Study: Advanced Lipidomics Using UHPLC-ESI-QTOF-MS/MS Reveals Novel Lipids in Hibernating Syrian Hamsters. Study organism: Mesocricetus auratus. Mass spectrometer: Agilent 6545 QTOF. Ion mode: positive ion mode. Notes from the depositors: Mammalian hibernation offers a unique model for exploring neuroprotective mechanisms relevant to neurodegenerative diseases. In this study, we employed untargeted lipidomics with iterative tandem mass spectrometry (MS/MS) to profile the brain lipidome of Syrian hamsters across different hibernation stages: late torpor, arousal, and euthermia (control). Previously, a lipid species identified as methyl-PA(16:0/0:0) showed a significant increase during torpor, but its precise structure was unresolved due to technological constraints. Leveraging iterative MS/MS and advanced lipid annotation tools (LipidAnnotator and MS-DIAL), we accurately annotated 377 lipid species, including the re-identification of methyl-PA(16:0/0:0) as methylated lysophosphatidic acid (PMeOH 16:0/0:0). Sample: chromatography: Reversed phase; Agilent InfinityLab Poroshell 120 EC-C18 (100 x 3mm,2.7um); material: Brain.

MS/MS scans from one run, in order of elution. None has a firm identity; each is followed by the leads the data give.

dict(title="S1", prec_mz=464.3595, retention_time_s=17, energy=20, MZ=np.array([57.069, 59.062, 171.138, 172.141, 295.278, 312.874, 397.309]), height=np.array([12, 13, 100, 4, 7, 9, 4]), ion=["C4H9+", "", "C10H19O2+", "", "", "", ""])
-> Tentative composition C24H50NO7+. This spectrum alone may not be enough to confirm it. Estimated probability 0.65.
Possible structures for C24H46O7 [M+NH4]+ (probability): 42% Tetraethylene glycol di(2-ethylhexanoate), CCCCC(CC)C(=O)OCCOCCOCCOCCOC(=O)C(CC)CCCC; 3% 2-[2-[2-(2-octanoyloxyethoxy)ethoxy]ethoxy]ethyl octanoate, CCCCCCCC(=O)OCCOCCOCCOCCOC(=O)CCCCCCC; 55% other

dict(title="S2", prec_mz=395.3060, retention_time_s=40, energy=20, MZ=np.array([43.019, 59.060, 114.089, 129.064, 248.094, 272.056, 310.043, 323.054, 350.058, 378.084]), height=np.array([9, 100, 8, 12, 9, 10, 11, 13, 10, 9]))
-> By mass alone: 59.060 C2H7N2+, 43.019 C2H3O+. No confident formula. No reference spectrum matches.

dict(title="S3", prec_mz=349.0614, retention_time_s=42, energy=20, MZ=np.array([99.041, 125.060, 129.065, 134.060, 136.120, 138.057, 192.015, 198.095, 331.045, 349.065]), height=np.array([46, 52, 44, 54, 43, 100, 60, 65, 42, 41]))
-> No confident formula. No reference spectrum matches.

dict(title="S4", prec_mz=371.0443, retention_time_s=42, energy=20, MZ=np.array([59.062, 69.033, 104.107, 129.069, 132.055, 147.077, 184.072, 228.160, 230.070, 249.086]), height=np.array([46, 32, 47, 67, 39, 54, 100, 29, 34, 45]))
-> By mass alone: 104.107 C5H14NO+, 59.062 C2H7N2+. Often a marker: 104.107 (choline); isomers are possible. No confident formula. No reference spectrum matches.

dict(title="S5", prec_mz=358.1272, precursor_charge="1+", retention_time_s=42, energy=20, MZ=np.array([44.051, 86.096, 104.107, 125.060, 143.069, 184.072, 186.111, 217.108, 277.157, 358.125]), height=np.array([7, 7, 54, 24, 27, 100, 11, 29, 6, 13]), ion=["C2H6N+", "C5H12N+", "C5H14NO+", "C7H9O2+", "C7H11O3+", "C5H15NO4P+ (C7H10O5 lost)", "C9H16NO3+ (C3H9O6P lost)", "C10H17O5+ (C2H8NO4P lost)", "", "C12H25NO9P+ (precursor)"])
-> Tentative composition C12H25NO9P+. Class: Glycerophospholipids. Estimated probability 0.57.

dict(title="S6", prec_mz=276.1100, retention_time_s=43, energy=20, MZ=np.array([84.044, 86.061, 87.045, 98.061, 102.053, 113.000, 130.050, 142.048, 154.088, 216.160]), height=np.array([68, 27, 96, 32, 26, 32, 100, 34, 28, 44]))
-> Neutral losses: C6H10O4 to 130.050. By mass alone: 102.053 C4H8NO2+, 87.045 C4H7O2+, 86.061 C4H8NO+. No confident formula. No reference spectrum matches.

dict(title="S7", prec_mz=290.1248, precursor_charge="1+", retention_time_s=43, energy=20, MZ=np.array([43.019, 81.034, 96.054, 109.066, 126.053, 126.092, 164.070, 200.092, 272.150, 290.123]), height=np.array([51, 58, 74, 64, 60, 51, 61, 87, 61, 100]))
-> By mass alone: 43.019 C2H3O+. No confident formula. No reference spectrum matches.

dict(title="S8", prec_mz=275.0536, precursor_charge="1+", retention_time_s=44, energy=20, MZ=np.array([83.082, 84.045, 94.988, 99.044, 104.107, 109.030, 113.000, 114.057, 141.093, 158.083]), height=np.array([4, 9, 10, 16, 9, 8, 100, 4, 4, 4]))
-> Neutral losses: C6H10O5 to 113.000. By mass alone: 84.045 C4H6NO+. No confident formula. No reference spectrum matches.
